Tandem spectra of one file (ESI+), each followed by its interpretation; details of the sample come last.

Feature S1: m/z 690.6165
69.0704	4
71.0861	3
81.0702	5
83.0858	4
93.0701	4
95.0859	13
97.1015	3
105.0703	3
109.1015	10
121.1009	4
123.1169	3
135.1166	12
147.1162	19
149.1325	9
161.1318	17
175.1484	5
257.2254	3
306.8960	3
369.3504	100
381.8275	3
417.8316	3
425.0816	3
Tentative composition C45H81NNaO2+. This ion alone may not settle the call. Estimated probability 0.85. Retention 993 s.
Peaks:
81.0702 C6H9+
93.0701 C7H9+
95.0859 C7H11+
109.1015 C8H13+
135.1166 C10H15+
147.1162 C11H15+
149.1325 C11H17+
161.1318 C12H17+
175.1484 C13H19+

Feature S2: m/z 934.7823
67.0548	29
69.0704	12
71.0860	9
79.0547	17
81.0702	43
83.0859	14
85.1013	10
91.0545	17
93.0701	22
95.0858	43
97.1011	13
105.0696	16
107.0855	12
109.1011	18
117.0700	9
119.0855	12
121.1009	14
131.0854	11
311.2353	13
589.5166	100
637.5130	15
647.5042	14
The ion is C60H104NO6+. Class: Glycerolipids. Estimated probability 0.98. Retention 942 s.
Peaks:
67.0548 C5H7+
69.0704 C5H9+
71.0860 C5H11+
79.0547 C6H7+
81.0702 C6H9+
83.0859 C6H11+
85.1013 C6H13+
91.0545 C7H7+
93.0701 C7H9+
95.0858 C7H11+
97.1011 C7H13+
105.0696 C8H9+
107.0855 C8H11+
109.1011 C8H13+
117.0700 C9H9+
119.0855 C9H11+
121.1009 C9H13+
131.0854 C10H11+
647.5042 C43H67O4+

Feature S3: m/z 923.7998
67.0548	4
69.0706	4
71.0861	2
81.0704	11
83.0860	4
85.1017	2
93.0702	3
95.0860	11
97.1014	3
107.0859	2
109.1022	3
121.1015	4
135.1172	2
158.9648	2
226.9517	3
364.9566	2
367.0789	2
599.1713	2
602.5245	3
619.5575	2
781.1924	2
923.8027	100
Tentative composition C58H108NaO6+. Retention 1013 s.
Peaks:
67.0548 C5H7+
69.0706 C5H9+
71.0861 C5H11+
81.0704 C6H9+
83.0860 C6H11+
85.1017 C6H13+
93.0702 C7H9+
95.0860 C7H11+
97.1014 C7H13+
107.0859 C8H11+
109.1022 C8H13+
121.1015 C9H13+
135.1172 C10H15+
923.8027 precursor

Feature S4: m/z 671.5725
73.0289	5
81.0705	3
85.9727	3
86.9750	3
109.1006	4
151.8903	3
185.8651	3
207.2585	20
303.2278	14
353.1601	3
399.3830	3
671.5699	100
Small ions: 81.0705 C6H9+, 73.0289 C3H5O2+. No formula scored well. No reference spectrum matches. Retention 1133 s.

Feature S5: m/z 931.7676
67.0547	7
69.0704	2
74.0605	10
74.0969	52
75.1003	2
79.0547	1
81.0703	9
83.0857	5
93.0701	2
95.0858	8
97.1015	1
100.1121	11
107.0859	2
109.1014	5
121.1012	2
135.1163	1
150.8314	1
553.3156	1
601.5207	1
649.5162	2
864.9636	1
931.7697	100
Tentative composition C59H104NaO6+. Retention 968 s.

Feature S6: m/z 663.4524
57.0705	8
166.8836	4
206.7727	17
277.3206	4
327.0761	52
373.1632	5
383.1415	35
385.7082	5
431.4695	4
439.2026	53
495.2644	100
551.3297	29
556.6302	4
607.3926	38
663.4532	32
Losses from the precursor: C4H8 to 607.3926. Small ions: 57.0705 C4H9+. No formula scored well. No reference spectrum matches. Retention 1182 s.

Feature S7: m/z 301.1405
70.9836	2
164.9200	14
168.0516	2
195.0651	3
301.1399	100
Tentative composition C16H22NaO4+. Retention 1317 s.

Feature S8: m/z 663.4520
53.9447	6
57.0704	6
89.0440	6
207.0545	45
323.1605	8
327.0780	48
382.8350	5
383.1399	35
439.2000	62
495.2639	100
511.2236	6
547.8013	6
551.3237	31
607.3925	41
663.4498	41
Tentative composition C42H64O4P+. This spectrum alone may not be enough to confirm it. Retention 1222 s.

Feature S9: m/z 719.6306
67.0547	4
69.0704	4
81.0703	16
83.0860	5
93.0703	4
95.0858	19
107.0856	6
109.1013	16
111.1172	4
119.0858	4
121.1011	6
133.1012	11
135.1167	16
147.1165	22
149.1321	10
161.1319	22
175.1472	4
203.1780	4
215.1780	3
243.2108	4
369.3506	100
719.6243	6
Tentatively CCCCCc1oc(CCCCCCCCCCC(=O)OC2CCC3(C)C(=CCC4C3CCC3(C)C(C(C)CCCC(C)C)CCC43)C2)c(C)c1C or a related isomer (C49H82O3, [M+H]+). Class: Steroids and steroid derivatives. Estimated probability 0.51. Retention 986 s.
Structure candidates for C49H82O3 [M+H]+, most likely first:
CCCCCc1oc(CCCCCCCCCCC(=O)OC2CCC3(C)C(=CCC4C3CCC3(C)C(C(C)CCCC(C)C)CCC43)C2)c(C)c1C: 0.22
CCCc1oc(CCCCCCCCCCCCC(=O)OC2CCC3(C)C(=CCC4C3CCC3(C)C(C(C)CCCC(C)C)CCC43)C2)c(C)c1C: 0.11
something else: 0.67
Peaks:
67.0547 C5H7+
69.0704 C5H9+
81.0703 C6H9+
83.0860 C6H11+
93.0703 C7H9+
95.0858 C7H11+
107.0856 C8H11+
109.1013 C8H13+
111.1172 C8H15+
121.1011 C9H13+
133.1012 C10H13+
135.1167 C10H15+
147.1165 C11H15+
149.1321 C11H17+
161.1319 C12H17+
369.3506 C27H45+

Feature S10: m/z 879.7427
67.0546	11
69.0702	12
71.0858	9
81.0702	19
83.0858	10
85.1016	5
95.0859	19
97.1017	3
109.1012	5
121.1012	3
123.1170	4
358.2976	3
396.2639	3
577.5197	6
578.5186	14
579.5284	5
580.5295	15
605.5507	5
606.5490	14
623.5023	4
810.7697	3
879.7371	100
Tentative composition C55H100NaO6+. Retention 1045 s.
Peaks:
67.0546 C5H7+
69.0702 C5H9+
71.0858 C5H11+
81.0702 C6H9+
83.0858 C6H11+
85.1016 C6H13+
95.0859 C7H11+
97.1017 C7H13+
109.1012 C8H13+
121.1012 C9H13+
123.1170 C9H15+
396.2639 C24H37NaO3+•
577.5197 C37H69O4+
623.5023 C39H68NaO4+
879.7371 precursor

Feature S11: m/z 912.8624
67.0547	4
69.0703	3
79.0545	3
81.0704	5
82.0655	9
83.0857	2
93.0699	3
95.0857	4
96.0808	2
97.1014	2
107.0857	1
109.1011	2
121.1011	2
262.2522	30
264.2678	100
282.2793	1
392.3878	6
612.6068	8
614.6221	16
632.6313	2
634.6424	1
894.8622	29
Small ions: 82.0655 C5H8N+, 81.0704 C6H9+. No formula scored well. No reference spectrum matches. Retention 986 s.

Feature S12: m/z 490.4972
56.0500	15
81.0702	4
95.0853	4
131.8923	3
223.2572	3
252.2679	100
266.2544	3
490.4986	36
Formula candidates: C33H64NO+ (77% of fragment height). Under C33H64NO+: main product ions: 252.2679 C17H34N+, 81.0702 C6H9+, 56.0500 C3H6N+. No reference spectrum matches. Retention 950 s.

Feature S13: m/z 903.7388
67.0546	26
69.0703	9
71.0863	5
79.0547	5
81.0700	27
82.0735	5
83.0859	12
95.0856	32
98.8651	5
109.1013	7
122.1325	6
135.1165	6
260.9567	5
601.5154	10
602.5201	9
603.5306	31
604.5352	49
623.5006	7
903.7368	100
Tentative composition C57H100NaO6+. Estimated probability 0.75. Retention 1123 s.
Peaks:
67.0546 C5H7+
69.0703 C5H9+
71.0863 C5H11+
79.0547 C6H7+
81.0700 C6H9+
83.0859 C6H11+
95.0856 C7H11+
109.1013 C8H13+
135.1165 C10H15+
601.5154 C37H70NaO4+
603.5306 C37H72NaO4+
623.5006 C39H68NaO4+
903.7368 precursor

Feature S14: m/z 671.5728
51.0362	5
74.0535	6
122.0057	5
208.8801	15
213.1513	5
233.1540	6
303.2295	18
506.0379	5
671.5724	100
The ion is C45H76NaO2+. This scan alone may not settle the call. Retention 1068 s.

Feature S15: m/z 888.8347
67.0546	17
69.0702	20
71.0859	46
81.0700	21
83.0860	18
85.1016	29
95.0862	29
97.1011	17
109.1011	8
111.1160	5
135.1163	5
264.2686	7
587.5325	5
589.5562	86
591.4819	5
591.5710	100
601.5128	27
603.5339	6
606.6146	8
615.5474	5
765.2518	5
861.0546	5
Tentative composition C57H110NO5+. Retention 1013 s.
Peaks:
67.0546 C5H7+
69.0702 C5H9+
71.0859 C5H11+
81.0700 C6H9+
83.0860 C6H11+
85.1016 C6H13+
95.0862 C7H11+
97.1011 C7H13+
109.1011 C8H13+
111.1160 C8H15+
135.1163 C10H15+
264.2686 C18H34N+
589.5562 C39H73O3+
591.5710 C39H75O3+
603.5339 C39H71O4+

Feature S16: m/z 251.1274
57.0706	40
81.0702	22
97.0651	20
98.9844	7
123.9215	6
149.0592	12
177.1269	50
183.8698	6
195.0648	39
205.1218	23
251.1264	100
Losses from the precursor: CH2O2 to 205.1218, C4H8 to 195.0648, C2H2O3 to 177.1269. Small ions: 97.0651 C6H9O+, 81.0702 C6H9+. No formula scored well. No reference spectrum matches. Retention 1180 s.

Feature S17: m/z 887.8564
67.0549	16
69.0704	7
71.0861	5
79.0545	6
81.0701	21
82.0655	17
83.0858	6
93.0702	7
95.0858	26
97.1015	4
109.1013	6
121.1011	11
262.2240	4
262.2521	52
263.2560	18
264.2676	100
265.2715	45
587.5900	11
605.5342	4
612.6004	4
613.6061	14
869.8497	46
Tentative composition C58H112NO4+. The selected precursor is its M+1 isotope peak. Retention 987 s.

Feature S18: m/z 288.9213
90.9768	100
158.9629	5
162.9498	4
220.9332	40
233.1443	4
Reads as inorganic or metal-containing ion. Estimated probability 0.65. Retention 1305 s.

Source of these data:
Source: Homo sapiens
MS platform: Q-Exactive HF
Sample: time: before training; treatment: before mindfulness training (control)
Dataset: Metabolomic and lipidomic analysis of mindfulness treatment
